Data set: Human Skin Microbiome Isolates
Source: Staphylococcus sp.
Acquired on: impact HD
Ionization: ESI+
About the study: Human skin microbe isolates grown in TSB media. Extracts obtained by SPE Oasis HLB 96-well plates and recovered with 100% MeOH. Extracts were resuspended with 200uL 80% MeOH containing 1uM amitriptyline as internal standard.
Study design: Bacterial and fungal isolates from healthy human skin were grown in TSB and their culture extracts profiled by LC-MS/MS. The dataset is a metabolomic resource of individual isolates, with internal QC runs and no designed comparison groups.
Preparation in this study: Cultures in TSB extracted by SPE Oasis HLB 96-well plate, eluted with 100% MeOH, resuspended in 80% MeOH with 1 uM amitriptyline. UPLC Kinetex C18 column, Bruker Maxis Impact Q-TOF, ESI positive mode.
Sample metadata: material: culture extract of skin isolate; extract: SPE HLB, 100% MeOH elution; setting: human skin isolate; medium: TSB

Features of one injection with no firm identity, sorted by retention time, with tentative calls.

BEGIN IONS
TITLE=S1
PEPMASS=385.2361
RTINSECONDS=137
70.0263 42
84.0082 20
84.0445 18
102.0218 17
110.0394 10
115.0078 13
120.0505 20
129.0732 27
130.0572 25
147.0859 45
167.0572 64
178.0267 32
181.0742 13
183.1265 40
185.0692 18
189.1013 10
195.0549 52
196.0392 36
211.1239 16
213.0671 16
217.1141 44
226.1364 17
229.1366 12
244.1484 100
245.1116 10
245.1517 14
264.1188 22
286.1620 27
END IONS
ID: Fragments with one fitting formula: 84.0445 C4H6NO+, 84.0082 C3H2NO2+. Possible markers: 84.0445 (glutamate or glutamine fragment).

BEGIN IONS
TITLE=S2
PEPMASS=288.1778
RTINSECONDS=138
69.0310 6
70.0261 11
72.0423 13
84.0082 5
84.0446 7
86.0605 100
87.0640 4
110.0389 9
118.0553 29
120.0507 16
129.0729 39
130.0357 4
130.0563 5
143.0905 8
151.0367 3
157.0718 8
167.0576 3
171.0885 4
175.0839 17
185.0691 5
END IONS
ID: Probably not a sample metabolite as such: magnesium adduct ion, MgC11H26N3O4+. (p = 0.55)

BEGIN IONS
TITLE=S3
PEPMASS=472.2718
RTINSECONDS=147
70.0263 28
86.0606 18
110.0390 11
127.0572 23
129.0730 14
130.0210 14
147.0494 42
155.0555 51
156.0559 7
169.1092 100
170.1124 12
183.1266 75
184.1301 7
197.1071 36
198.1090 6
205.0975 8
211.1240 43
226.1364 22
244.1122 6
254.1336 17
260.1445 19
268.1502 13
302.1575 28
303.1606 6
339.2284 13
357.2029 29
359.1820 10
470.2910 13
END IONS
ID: Fragments with one fitting formula: 86.0606 C4H8NO+.

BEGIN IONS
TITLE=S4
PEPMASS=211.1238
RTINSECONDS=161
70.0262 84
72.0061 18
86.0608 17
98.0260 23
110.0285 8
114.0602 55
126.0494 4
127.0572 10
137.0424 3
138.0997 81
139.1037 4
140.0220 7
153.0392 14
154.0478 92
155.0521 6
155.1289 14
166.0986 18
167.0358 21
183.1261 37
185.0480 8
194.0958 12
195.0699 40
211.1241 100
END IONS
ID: Neutral losses: NH3 to 194.0958.

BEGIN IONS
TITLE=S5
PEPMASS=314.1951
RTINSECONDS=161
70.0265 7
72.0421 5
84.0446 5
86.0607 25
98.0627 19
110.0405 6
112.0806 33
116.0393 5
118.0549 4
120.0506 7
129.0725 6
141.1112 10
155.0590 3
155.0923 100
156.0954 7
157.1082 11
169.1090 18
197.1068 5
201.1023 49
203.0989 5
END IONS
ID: Fragments with one fitting formula: 157.1082 C6H13N4O+, 155.0923 C6H11N4O+, 84.0446 C4H6NO+.

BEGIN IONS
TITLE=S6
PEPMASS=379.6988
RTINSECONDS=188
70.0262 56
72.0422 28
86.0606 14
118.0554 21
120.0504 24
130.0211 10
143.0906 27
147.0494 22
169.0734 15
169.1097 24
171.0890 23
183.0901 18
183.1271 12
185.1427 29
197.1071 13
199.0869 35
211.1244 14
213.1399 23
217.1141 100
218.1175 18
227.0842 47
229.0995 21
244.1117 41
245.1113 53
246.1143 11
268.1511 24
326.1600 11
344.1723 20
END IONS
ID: Fragments with one fitting formula: 86.0606 C4H8NO+.

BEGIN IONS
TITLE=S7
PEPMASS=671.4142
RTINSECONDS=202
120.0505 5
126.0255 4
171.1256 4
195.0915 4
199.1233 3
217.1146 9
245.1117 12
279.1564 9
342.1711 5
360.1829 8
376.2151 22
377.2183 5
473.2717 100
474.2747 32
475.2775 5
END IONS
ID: Tentative composition C35H55N6O7+. This spectrum alone may not be enough to confirm it. (p = 0.53).
Peaks:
245.1117 C8H15N5O4+•
279.1564 C12H19N6O2+
360.1829 C21H22N5O+
376.2151 C24H28N2O2+•
473.2717 C20H37N6O7+

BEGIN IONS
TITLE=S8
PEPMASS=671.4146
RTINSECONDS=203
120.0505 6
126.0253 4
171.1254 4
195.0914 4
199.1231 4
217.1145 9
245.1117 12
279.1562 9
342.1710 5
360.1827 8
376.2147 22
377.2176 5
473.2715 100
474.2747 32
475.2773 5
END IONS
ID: Tentative composition C35H55N6O7+. This spectrum alone may not be enough to confirm it. (p = 0.60).
Peaks:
245.1117 C8H15N5O4+•
279.1562 C12H19N6O2+
360.1827 C21H22N5O+
376.2147 C24H28N2O2+•
473.2715 C20H37N6O7+

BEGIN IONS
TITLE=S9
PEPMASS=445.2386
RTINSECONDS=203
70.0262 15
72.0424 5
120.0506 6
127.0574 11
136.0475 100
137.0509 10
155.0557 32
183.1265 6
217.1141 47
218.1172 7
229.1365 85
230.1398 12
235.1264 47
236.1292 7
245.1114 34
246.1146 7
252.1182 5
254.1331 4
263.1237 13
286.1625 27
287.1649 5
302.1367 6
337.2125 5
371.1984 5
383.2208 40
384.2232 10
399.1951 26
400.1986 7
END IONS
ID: Probably not a sample metabolite as such: magnesium adduct ion, MgC17H38N2O8Na+. (p = 0.53)

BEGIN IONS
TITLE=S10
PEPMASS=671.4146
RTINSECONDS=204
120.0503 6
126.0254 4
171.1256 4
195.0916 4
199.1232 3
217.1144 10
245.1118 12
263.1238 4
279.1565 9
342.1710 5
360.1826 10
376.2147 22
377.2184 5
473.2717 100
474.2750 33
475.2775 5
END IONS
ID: Tentative composition C35H55N6O7+. This spectrum alone may not be enough to confirm it. (p = 0.62).
Peaks:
195.0916 C13H11N2+
245.1118 C8H15N5O4+•
279.1565 C12H19N6O2+
360.1826 C21H22N5O+
376.2147 C24H28N2O2+•
473.2717 C20H37N6O7+

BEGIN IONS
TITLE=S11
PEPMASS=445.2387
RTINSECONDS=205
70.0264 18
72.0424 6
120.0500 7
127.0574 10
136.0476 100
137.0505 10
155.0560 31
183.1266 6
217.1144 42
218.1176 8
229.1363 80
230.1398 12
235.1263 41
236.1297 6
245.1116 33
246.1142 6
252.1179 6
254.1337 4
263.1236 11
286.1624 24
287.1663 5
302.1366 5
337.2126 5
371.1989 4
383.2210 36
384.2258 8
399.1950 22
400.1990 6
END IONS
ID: Probably not a sample metabolite as such: magnesium adduct ion, MgC17H38N2O8Na+. (p = 0.53)

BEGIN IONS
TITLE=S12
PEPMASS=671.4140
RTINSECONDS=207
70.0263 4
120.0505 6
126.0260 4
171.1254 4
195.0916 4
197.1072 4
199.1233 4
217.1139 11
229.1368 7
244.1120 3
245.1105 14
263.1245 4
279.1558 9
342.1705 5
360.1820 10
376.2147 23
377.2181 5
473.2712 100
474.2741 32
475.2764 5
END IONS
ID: Tentative composition C35H55N6O7+. This spectrum alone may not be enough to confirm it. (p = 0.59).
Peaks:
195.0916 C13H11N2+
360.1820 C21H22N5O+
376.2147 C24H28N2O2+•
473.2712 C20H37N6O7+

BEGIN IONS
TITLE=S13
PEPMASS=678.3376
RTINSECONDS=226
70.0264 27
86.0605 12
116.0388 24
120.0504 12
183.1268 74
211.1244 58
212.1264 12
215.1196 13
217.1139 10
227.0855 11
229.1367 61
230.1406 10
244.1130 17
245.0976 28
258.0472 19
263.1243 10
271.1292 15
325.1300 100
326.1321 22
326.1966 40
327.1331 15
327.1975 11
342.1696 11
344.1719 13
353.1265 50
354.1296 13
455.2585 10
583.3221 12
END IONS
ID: Fragments with one fitting formula: 86.0605 C4H8NO+.

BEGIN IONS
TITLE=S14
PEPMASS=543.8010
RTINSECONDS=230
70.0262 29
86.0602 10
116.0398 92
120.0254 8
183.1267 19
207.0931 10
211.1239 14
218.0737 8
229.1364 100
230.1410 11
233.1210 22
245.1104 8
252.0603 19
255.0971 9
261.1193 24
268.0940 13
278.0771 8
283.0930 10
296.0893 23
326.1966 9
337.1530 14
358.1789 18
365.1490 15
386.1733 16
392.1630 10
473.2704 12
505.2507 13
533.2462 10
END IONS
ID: Fragments with one fitting formula: 86.0602 C4H8NO+.

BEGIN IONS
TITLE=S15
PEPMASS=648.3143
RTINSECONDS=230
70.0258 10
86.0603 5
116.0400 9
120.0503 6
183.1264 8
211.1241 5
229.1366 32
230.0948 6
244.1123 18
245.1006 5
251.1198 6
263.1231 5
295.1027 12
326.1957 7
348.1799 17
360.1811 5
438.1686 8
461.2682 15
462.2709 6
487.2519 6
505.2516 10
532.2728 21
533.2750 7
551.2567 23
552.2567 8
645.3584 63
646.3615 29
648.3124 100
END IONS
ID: Fragments with one fitting formula: 86.0603 C4H8NO+.

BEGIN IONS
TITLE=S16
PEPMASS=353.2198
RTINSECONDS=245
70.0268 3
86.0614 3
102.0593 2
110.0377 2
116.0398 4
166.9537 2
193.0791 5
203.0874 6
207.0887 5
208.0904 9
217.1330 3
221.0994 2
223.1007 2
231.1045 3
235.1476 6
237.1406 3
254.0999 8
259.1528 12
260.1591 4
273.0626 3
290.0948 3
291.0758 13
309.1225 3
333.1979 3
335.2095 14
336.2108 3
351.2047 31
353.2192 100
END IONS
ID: Neutral losses: H2O to 335.2095.

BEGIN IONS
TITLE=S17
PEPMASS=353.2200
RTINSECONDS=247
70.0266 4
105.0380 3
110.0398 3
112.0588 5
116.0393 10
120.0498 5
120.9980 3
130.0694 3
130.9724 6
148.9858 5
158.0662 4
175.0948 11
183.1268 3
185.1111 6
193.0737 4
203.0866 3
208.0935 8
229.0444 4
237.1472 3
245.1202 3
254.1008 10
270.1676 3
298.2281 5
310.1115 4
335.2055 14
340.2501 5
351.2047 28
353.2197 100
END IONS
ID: No annotation.

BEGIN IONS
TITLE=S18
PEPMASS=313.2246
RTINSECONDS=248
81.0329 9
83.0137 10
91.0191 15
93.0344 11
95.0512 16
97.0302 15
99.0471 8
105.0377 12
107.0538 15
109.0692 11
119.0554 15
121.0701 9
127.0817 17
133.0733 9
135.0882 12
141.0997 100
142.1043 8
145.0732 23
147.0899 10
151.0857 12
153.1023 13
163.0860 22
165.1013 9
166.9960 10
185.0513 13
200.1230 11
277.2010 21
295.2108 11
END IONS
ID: Fragments with one fitting formula: 153.1023 C8H13N2O+.

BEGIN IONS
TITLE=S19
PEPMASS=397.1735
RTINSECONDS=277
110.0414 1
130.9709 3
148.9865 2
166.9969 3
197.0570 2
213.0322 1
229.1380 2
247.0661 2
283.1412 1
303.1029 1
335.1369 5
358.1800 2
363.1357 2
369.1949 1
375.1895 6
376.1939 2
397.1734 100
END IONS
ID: Tentative composition C20H26N2NaO5+. This scan alone may not settle the call.
